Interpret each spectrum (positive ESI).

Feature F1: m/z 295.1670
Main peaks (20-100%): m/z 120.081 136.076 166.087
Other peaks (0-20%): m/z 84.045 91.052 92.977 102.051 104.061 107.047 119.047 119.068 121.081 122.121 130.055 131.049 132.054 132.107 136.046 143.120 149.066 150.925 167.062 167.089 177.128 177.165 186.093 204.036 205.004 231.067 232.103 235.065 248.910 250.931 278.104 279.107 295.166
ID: Ion C15H23N2O4+, likely [M+H]+ of C15H22N2O4; structure open. Confidence 0.72. Elutes at 1.9 min.
Peak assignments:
  84.045: C4H6NO+
  120.081: C8H10N+ loss of C7H13NO4
  131.049: C9H7O+ loss of C6H16N2O3
  136.076: C8H10NO+ loss of C7H13NO3
  166.087: C9H12NO2+ loss of C6H11NO2
  186.093: C12H12NO+ loss of C3H11NO3
  295.166: C15H23N2O4+ (precursor)

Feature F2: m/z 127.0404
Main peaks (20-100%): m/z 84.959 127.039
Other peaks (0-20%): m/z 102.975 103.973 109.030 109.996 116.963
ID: Likely inorganic or metal-containing ion. Confidence 0.80. Elutes at 1.4 min.

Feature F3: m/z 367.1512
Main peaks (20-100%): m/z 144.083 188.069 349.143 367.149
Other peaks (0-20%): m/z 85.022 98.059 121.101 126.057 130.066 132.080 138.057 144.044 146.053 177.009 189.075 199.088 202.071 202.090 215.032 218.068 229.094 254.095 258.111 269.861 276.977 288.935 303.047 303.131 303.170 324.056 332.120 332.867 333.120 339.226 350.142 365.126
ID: Tentative composition C17H23N2O7+. This scan alone may not settle the call. Confidence 0.78. Elutes at 0.8 min.
Possible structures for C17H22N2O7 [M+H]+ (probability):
  1-beta-D-Glucopyranosyl-L-tryptophan, NC(Cc1cn(C2OC(CO)C(O)C(O)C2O)c2ccccc12)C(=O)O: 0.11
  O=C(O)C(Cc1c[nH]c2ccccc12)NCC1(O)OCC(O)C(O)C1O: 0.03
  none of these: 0.86
Peak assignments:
  98.059: C5H8NO+
  121.101: C9H13+
  126.057: C6H8NO2+
  130.066: C9H8N+
  132.080: C9H10N+
  138.057: C7H8NO2+
  144.083: C10H10N+
  199.088: C12H11N2O+ loss of C5H12O6
  202.071: C8H12NO5+ loss of C9H11NO2
  215.032: C7H7N2O6+ loss of C10H16O
  218.068: C8H12NO6+ loss of C9H11NO
  349.143: C17H21N2O6+ loss of H2O
  367.149: C17H23N2O7+ (precursor)

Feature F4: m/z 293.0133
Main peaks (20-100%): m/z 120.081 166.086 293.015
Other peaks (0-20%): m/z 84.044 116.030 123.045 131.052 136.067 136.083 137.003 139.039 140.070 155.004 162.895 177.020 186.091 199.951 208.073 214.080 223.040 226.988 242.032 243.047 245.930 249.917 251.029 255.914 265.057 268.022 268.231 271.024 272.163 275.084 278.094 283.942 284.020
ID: Likely sulfamethizole, Cc1nnc(NS(=O)(=O)c2ccc(N)cc2)s1 or a close isomer (C9H10N4O2S2, [M+Na]+). This scan alone may not settle the call. Confidence 0.74. Elutes at 2.2 min.
Possible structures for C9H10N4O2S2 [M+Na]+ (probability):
  sulfamethizole, Cc1nnc(NS(=O)(=O)c2ccc(N)cc2)s1: 0.24
  none of these: 0.76
Peak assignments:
  120.081: C8H10N+ loss of CN3NaO2S2
  123.045: C7H7O2+ loss of C2H3N4NaS2
  137.003: C5H6NaOS+ loss of C4H4N4OS
  140.070: C7H10NO2+ loss of C2N3NaS2
  177.020: C5H6N4NaS+ loss of C4H4O2S
  293.015: C9H10N4NaO2S2+ (precursor)

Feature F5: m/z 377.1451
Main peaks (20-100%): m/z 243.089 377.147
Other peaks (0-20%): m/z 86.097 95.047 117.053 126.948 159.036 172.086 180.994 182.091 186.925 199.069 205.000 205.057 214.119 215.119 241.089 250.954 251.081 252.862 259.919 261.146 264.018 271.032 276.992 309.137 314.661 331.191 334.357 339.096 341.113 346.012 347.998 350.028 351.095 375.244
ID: Tentative composition C17H21N4O6+. This scan alone may not settle the call. Elutes at 2.3 min.

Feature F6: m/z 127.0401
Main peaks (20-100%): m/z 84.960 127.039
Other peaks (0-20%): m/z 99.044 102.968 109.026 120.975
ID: Tentative composition C6H7O3+. This scan alone may not settle the call. Elutes at 1.0 min.

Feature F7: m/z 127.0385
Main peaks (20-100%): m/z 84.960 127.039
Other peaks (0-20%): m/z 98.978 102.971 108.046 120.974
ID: Tentative composition C6H7O3+. This scan alone may not settle the call. Elutes at 1.7 min.

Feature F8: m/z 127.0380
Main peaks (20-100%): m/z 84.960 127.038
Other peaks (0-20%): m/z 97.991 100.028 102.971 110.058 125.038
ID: Likely inorganic or metal-containing ion. Confidence 0.80. Elutes at 1.2 min.

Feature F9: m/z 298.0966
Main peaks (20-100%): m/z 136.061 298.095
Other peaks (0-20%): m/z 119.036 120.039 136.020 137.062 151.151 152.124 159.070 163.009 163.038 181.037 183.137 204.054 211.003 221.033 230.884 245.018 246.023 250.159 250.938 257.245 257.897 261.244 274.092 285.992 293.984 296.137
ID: Tentatively 5'-methylthioadenosine, CSCC1OC(n2cnc3c(N)ncnc32)C(O)C1O or a related isomer (C11H15N5O3S, [M+H]+). This scan alone may not settle the call. Confidence 0.65. Elutes at 1.1 min.
Possible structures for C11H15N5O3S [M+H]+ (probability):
  5'-methylthioadenosine, CSCC1OC(n2cnc3c(N)ncnc32)C(O)C1O: 0.21
  none of these: 0.79
Peak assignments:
  119.036: C5H3N4+ loss of C6H13NO3S
  136.061: C5H6N5+ loss of C6H10O3S
  181.037: C6H5N4O3+ loss of C5H11NS
  204.054: C8H6N5O2+ loss of C3H10OS
  298.095: C11H16N5O3S+ (precursor)

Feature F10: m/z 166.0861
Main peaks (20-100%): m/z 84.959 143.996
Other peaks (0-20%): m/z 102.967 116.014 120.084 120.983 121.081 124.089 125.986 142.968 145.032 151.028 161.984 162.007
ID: Composition C9H12NO2+; not identified further. Some main peaks are unassigned, so the spectrum may be mixed. Elutes at 1.7 min.

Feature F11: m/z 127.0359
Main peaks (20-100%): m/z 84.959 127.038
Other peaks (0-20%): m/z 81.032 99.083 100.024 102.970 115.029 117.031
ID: Likely inorganic or metal-containing ion. This scan alone may not settle the call. Confidence 0.73. Elutes at 2.0 min.

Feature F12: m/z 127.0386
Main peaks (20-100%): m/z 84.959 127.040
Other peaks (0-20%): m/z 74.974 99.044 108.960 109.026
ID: Tentative composition C6H7O3+. This scan alone may not settle the call. Elutes at 0.6 min.

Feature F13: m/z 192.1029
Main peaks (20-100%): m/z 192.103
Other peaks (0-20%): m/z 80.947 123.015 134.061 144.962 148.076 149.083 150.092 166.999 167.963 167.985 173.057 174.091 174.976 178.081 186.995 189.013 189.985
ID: Tentative composition C11H14NO2+. Elutes at 2.1 min.

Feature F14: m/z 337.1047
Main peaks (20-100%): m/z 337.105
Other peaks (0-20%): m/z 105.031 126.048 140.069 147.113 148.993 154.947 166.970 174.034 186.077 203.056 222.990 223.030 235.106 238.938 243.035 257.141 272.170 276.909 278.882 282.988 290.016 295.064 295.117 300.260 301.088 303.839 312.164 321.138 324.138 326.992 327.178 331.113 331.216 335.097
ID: Tentative composition C18H18NaO5+. This ion alone may not settle the call. Elutes at 0.6 min.

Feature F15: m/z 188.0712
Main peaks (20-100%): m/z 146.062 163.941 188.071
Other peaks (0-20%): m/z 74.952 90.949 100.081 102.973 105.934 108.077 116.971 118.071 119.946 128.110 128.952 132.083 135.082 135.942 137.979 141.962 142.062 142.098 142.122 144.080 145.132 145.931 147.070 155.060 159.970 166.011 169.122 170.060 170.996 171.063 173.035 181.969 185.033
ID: Composition C11H10NO2+; not identified further. Elutes at 0.9 min.

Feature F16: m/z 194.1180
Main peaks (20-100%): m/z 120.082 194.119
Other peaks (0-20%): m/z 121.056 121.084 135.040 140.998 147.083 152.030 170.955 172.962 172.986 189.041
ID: Composition C11H16NO2+; not identified further. This scan alone may not settle the call. Elutes at 2.3 min.

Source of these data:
Species: Homo sapiens
Mass spectrometer: impact
This injection: method: C18 reverse phase, ESI positive, Maxis Impact HD; extract: ethanol-water (9:1); clinical group: healthy; material: feces; time: day 12
Study: Malawi Legume Study
